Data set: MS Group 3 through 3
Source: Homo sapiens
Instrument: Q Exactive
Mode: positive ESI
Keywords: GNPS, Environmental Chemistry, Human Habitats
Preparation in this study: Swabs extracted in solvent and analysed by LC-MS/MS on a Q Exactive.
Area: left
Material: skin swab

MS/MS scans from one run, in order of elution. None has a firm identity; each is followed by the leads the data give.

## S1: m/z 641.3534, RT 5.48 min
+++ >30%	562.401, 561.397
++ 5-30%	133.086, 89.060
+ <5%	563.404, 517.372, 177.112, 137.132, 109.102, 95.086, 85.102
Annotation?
Mass differences fit SO3 to 561.397. Tentatively CCCCCCCCCCCCOCCOCCOCCOCCOCCOCCOCCOCCOS(=O)(=O)O or a related isomer (C28H58O12S, [M+Na]+). Another ion of the same compound would help confirm this. (p = 0.67)

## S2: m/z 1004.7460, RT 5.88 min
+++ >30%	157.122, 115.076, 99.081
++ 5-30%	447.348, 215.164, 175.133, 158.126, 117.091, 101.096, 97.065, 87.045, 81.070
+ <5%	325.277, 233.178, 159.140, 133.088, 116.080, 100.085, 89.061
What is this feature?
Fragments with one fitting formula: 117.091 C6H13O2+, 115.076 C6H11O2+, 99.081 C6H11O+.

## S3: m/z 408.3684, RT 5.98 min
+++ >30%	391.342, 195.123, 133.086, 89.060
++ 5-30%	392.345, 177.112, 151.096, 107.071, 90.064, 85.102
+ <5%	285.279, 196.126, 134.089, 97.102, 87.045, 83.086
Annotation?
Mass differences fit NH3 to 391.342. Tentatively 2-[2-[2-(2-tetradecoxyethoxy)ethoxy]ethoxy]ethanol, CCCCCCCCCCCCCCOCCOCCOCCOCCO or a related isomer (C22H46O5, [M+NH4]+). (p = 0.69).
Structure candidates for C22H46O5 [M+NH4]+, most likely first: 2-[2-[2-(2-tetradecoxyethoxy)ethoxy]ethoxy]ethanol, CCCCCCCCCCCCCCOCCOCCOCCOCCO 69% | something else 31%

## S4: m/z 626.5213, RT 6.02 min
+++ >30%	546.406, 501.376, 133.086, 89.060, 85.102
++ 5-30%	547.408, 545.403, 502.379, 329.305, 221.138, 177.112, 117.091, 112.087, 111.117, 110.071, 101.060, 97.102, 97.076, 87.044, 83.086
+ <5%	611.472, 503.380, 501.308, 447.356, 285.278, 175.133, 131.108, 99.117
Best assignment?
Likely formula C33H68O9 ([M+NH4]+, ion C33H72NO9+). A better scan would help confirm this. (p = 0.81).
Structure candidates for C33H68O9 [M+NH4]+, most likely first: CCCCCCCCCCCCCCCCCOCCOCCOCCOCCOCCOCCOCCOCCO 36% | CCCCCCCCCCCCCCCOCCOCCOCCOCCOCCOCCOCCOCCOCC 3% | something else 61%

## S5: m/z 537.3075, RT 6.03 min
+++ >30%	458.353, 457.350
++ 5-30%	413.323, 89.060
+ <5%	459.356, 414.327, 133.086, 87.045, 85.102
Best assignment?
Assigned ions: 457.350 C24H50NaO6+, 413.323 C22H46NaO5+. [M+Na]+ of C24H50O9S; probably CCCCCCCCCCCCCCOCCOCCOCCOCCOCCOS(=O)(=O)O or a near isomer. (p = 0.72).
Structure candidates for C24H50O9S [M+Na]+, most likely first: CCCCCCCCCCCCCCOCCOCCOCCOCCOCCOS(=O)(=O)O 72% | something else 28%

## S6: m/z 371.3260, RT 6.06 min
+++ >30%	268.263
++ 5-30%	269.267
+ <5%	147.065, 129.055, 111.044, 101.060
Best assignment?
Fragment formulas: 268.263 C17H34NO+, 129.055 C6H9O3+. Tentative composition C21H43N2O3+. (p = 0.77)

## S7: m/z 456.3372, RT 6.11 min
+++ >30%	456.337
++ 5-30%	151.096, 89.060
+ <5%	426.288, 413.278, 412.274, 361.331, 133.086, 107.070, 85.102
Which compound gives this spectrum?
Tentative composition C31H42N3+. A better scan would help confirm this.

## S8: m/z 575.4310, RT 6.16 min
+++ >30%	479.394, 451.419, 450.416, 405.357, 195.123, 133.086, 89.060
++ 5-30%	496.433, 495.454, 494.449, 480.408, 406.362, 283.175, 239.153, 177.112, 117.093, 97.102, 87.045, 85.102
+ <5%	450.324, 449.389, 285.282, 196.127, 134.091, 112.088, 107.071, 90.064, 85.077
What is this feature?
Fragments with one fitting formula: 89.060 C4H9O2+, 85.102 C6H13+.
